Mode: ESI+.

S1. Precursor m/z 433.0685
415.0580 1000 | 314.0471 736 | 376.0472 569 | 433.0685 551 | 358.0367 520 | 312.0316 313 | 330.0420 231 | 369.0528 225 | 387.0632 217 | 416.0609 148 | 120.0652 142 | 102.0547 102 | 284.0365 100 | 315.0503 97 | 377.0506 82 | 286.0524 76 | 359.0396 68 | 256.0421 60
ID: Reads as iron adduct ion (FeC18H21N2O7+). tR 4.5 min.

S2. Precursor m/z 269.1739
177.0879 1000 | 163.0722 937 | 251.1633 709 <C15H23O3+ (H2O lost)> | 269.1734 567 <C15H25O4+ precursor> | 81.0697 422 <C6H9+> | 149.1321 311 <C11H17+> | 93.0697 304 <C7H9+> | 67.0542 280 <C5H7+> | 159.1164 207 <C12H15+> | 155.0699 202 <C8H11O3+> | 107.0853 184 <C8H11+> | 95.0853 167 <C7H11+> | 121.1009 158 | 207.0986 158 | 69.0698 145 <C5H9+> | 153.0542 141 <C8H9O3+> | 135.1165 135 <C10H15+> | 177.1268 126 <C12H17O+ (C3H8O3 lost)>
ID: Best ion formula, uncertain: C15H25O4+. tR 4.4 min.

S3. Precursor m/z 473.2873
428.1942 1000 | 433.1633 805 | 272.0798 674 | 429.1963 467 | 85.0645 324 <C5H9O+> | 455.2404 295 | 111.0800 273 <C7H11O+> | 71.0490 261 <C4H7O+> | 95.0853 240 <C7H11+> | 97.0646 227 <C6H9O+> | 81.0697 227 <C6H9+> | 113.0593 223 <C6H9O2+> | 237.1266 213 <C17H17O+> | 173.0954 191 <C12H13O+> | 123.1165 186 <C9H15+> | 109.1008 182 <C8H13+> | 290.0899 173 | 427.1912 173
ID: Ion formula C28H41O6+; adduct and structure open. This scan alone may not settle the call. tR 4.4 min.

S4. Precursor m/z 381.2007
339.1904 1000 <C17H27N2O5+ (C2H2O lost)> | 172.0964 941 <C8H14NO3+> | 180.1015 281 <C10H14NO2+> | 134.0961 164 <C9H12N+> | 154.0859 158 <C8H12NO2+> | 321.1800 152 <C17H25N2O4+ (C2H4O2 lost)> | 340.1937 103 | 168.1014 89 <C9H14NO2+> | 123.0438 83 <C7H7O2+> | 156.1015 69 <C8H14NO2+> | 345.2047 58 | 363.2169 57 | 303.1693 53 <C17H23N2O3+ (C2H6O3 lost)> | 173.0998 52 | 181.1048 41 | 327.1943 39 | 107.0853 36 | 86.0962 35
ID: Best ion formula, uncertain: C19H29N2O6+. This scan alone may not settle the call. tR 4.4 min.

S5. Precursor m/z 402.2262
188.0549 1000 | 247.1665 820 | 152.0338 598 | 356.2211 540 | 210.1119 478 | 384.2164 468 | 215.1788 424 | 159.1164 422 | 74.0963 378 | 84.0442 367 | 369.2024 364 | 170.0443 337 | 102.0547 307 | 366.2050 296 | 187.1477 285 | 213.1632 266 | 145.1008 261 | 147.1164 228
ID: Mass differences fit H2O to 384.2164, 2 H2O to 366.2050, CH2O2 to 356.2211. Fragments with one fitting formula: 170.0443 C7H8NO4+, 159.1164 C12H15+, 147.1164 C11H15+, 145.1008 C11H13+, 102.0547 C4H8NO2+, 84.0442 C4H6NO+, 74.0963 C4H12N+. tR 4.6 min.

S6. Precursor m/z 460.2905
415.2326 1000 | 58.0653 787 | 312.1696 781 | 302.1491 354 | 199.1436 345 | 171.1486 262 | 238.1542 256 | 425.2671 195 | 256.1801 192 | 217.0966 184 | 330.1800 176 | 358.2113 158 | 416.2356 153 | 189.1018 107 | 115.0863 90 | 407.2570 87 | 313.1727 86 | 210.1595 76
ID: Mass differences fit C2H7N to 415.2326. Fragments with one fitting formula: 171.1486 C9H19N2O+, 115.0863 C5H11N2O+, 58.0653 C3H8N+. Formula candidates: C24H38N5O4+ 0.26. tR 4.6 min.

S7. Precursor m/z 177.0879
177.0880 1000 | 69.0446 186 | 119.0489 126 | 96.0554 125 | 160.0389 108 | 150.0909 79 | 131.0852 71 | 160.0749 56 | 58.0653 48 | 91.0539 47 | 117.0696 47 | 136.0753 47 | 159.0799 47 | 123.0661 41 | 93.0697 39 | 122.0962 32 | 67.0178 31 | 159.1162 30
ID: Best ion formula, uncertain: C7H9N6+. This scan alone may not settle the call. tR 4.4 min.

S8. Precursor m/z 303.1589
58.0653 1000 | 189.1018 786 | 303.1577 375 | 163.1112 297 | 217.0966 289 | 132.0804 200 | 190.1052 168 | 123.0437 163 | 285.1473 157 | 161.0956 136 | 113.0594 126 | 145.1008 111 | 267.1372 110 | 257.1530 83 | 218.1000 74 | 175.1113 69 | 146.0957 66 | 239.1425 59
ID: Ion formula C18H23O4+; adduct and structure open. This scan alone may not settle the call. Some main peaks are unassigned, so the spectrum may be mixed. tR 4.6 min.

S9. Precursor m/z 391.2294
177.0878 1000 <C7H9N6+> | 207.0983 832 <C8H11N6O+> | 283.1505 367 | 341.1735 181 | 149.0229 105 <C8H5O3+> | 227.1060 92 | 219.1373 62 | 359.1454 51 | 208.1017 48 | 373.1995 44 | 178.0920 43 | 253.1412 39 | 323.1638 37 | 123.0437 35 | 229.1217 32
ID: Likely Hexa(methoxymethyl)melamine, COCN(COC)c1nc(N(COC)COC)nc(N(COC)COC)n1 (C15H30N6O6, [M+H]+). Class: Organonitrogen compounds. tR 4.4 min.
Ranked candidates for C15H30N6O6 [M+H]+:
  0.90 Hexa(methoxymethyl)melamine, COCN(COC)c1nc(N(COC)COC)nc(N(COC)COC)n1
  0.10 other

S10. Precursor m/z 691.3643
196.0939 1000 <C8H15NNaO3+> | 357.1772 634 | 202.0832 134 <C10H13NNaO2+> | 358.1804 73 | 197.0974 41 | 156.0779 31
ID: Best ion formula, uncertain: C36H52N4NaO8+. Class: Carboxylic acids and derivatives. tR 4.4 min.

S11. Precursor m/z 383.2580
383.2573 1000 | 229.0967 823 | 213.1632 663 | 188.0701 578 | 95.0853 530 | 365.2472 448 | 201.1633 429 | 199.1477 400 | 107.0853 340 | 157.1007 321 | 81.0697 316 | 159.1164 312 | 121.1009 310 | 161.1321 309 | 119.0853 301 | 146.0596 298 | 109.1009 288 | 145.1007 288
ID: Mass differences fit H2O to 365.2472. Fragments with one fitting formula: 161.1321 C12H17+, 159.1164 C12H15+, 157.1007 C12H13+, 145.1007 C11H13+, 119.0853 C9H11+, 109.1009 C8H13+, 107.0853 C8H11+, 95.0853 C7H11+, 81.0697 C6H9+. tR 4.4 min.

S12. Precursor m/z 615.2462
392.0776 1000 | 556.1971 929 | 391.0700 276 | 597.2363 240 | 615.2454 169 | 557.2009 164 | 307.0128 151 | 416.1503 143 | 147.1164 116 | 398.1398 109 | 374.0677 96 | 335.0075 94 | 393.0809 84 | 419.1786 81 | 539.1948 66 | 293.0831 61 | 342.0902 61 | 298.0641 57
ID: Mass differences fit H2O to 597.2363. Fragments with one fitting formula: 147.1164 C11H15+. Formula candidates: C30H39N4O8S+ 0.22; C38H35N2O6+ 0.16. tR 4.5 min.

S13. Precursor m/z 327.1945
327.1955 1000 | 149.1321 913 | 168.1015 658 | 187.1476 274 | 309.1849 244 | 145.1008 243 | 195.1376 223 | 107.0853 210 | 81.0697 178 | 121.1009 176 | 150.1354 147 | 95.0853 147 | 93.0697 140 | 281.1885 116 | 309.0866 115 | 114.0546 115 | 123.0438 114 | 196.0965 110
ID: Mass differences fit H2O to 309.1849, CH2O2 to 281.1885. Fragments with one fitting formula: 149.1321 C11H17+, 145.1008 C11H13+, 123.0438 C7H7O2+, 114.0546 C5H8NO2+, 107.0853 C8H11+, 95.0853 C7H11+, 93.0697 C7H9+, 81.0697 C6H9+. tR 4.5 min.

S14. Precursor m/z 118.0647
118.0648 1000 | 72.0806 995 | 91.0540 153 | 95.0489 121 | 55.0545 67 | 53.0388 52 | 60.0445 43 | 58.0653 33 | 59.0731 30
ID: Best ion formula, uncertain: C8H8N+. tR 4.4 min.

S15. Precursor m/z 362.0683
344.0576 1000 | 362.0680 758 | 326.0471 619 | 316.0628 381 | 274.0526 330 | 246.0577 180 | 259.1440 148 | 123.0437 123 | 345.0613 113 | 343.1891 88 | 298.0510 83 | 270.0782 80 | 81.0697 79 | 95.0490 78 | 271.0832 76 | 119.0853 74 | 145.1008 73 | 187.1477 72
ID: Reads as iron adduct ion (FeC16H20NO5+). tR 4.4 min.

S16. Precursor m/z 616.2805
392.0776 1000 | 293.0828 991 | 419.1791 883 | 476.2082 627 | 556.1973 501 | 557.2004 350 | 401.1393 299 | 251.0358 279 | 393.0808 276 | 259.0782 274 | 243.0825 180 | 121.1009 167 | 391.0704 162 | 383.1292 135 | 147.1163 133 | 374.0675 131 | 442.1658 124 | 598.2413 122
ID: Fragments with one fitting formula: 147.1163 C11H15+. tR 4.5 min.

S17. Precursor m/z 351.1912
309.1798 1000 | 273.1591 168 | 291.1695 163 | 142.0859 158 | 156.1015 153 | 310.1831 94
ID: Mass differences fit C2H2O to 309.1798, C2H4O2 to 291.1695. Fragments with one fitting formula: 156.1015 C8H14NO2+, 142.0859 C7H12NO2+. Formula candidates: C18H27N2O5+ 0.26. tR 4.4 min.

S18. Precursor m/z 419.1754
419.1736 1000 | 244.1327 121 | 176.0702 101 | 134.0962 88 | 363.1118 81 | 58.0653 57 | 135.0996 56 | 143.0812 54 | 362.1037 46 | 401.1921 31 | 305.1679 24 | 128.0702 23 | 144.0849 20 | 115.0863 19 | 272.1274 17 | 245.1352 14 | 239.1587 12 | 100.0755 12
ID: Fragments with one fitting formula: 143.0812 C6H11N2O2+, 134.0962 C9H12N+, 128.0702 C6H10NO2+, 115.0863 C5H11N2O+, 100.0755 C5H10NO+, 58.0653 C3H8N+. tR 4.5 min.

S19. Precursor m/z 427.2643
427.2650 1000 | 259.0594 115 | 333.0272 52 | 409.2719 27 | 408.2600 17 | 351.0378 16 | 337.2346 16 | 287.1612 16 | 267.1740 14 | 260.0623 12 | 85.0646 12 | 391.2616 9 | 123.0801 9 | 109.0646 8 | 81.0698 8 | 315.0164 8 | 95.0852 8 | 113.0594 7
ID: Fragments with one fitting formula: 123.0801 C8H11O+, 113.0594 C6H9O2+, 109.0646 C7H9O+, 95.0852 C7H11+, 85.0646 C5H9O+, 81.0698 C6H9+. tR 4.5 min.

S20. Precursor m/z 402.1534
235.0595 1000 <C12H11O5+> | 402.1542 324 <C21H24NO7+ precursor> | 151.0386 320 <C8H7O3+> | 156.1015 274 <C8H14NO2+> | 261.1455 190 | 168.1014 147 <C9H14NO2+> | 247.1672 83 | 236.0628 77 | 247.0593 75 <C13H11O5+> | 193.0492 74 <C10H9O4+> | 236.0899 69 | 177.0519 56 | 74.0963 56 <C4H12N+> | 385.1974 54 | 262.1492 53 | 217.0489 48 <C12H9O4+> | 356.1843 47 | 384.1444 45 <C21H22NO6+ (H2O lost)>
ID: Ion C21H24NO7+, likely [M+H]+ of C21H23NO7; structure open. tR 4.5 min.

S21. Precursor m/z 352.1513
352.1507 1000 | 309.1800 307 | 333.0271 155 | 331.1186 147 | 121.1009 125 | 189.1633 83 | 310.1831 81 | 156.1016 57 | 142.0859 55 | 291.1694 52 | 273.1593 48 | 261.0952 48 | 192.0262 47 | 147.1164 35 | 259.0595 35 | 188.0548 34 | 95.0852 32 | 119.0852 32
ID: Best ion formula, uncertain: C19H23NNaO4+. tR 4.5 min.

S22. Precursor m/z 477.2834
437.2146 1000 | 441.2618 651 <C27H37O5+ (2 H2O lost)> | 477.2838 453 <C27H41O7+ precursor> | 423.2514 317 <C27H35O4+ (3 H2O lost)> | 459.2726 257 <C27H39O6+ (H2O lost)> | 405.2412 194 <C27H33O3+ (H8O4 lost)> | 85.0646 185 <C5H9O+> | 442.2657 126 | 113.0594 124 <C6H9O2+> | 311.1994 90 <C21H27O2+> | 459.1979 89 | 335.1995 81 | 123.0801 79 <C8H11O+> | 327.1946 72 <C21H27O3+> | 309.1837 66 | 424.2551 65 | 281.1530 63 | 387.2311 57 <C27H31O2+ (H10O5 lost)>
ID: Ion formula C27H41O7+; adduct and structure open. tR 4.6 min.

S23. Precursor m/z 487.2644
469.2739 1000 | 390.0706 578 | 446.1321 365 | 223.0593 317 <C11H11O5+> | 123.1165 241 <C9H15+> | 81.0697 223 <C6H9+> | 407.2564 201 | 83.0853 186 <C6H11+> | 95.0852 180 <C7H11+> | 267.0854 166 <C13H15O6+> | 74.0963 163 | 311.1991 161 <C21H27O2+> | 123.0802 161 <C8H11O+> | 470.2761 152 | 468.2789 151 | 107.0853 139 <C8H11+> | 163.1113 139 <C11H15O+> | 265.0699 130 <C13H13O6+>
ID: Best ion formula, uncertain: C26H40NaO7+. This scan alone may not settle the call. tR 4.4 min.

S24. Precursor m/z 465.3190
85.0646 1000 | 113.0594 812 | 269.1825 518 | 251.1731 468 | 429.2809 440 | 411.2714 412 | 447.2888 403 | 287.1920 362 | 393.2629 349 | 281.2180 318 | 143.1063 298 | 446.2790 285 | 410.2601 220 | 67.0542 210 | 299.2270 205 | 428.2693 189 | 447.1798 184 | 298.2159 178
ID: Best ion formula, uncertain: C27H45O6+. tR 4.5 min.

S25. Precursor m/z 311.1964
311.1961 1000 <C16H27N2O4+ precursor> | 265.1904 515 <C15H25N2O2+ (CH2O2 lost)> | 86.0962 401 <C5H12N+> | 220.1691 213 <C14H22NO+ (C2H5NO3 lost)> | 180.1014 149 <C10H14NO2+> | 152.1066 129 <C9H14NO+> | 292.1527 111 | 266.1723 110 | 255.0758 78 | 134.0961 75 <C9H12N+> | 81.0697 63 <C6H9+> | 138.1275 60 <C9H16N+> | 293.2140 59 | 69.0698 59 <C5H9+> | 283.2007 56 <C15H27N2O3+ (CO lost)> | 256.1801 51 | 275.2002 48 | 95.0853 48 <C7H11+>
ID: Best ion formula, uncertain: C16H27N2O4+. This scan alone may not settle the call. tR 4.4 min.

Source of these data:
Source: Alternaria
MS platform: Q Exactive
Preparation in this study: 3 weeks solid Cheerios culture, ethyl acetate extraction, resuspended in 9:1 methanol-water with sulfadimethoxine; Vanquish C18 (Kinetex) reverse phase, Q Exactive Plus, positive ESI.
Extract: ethyl acetate
Material: fungal culture extract
Time: 3 weeks
Method: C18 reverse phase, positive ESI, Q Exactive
Dataset: Chemical and Genetic Fungal Diversity
Tags: LCMS, ALTERNARIA
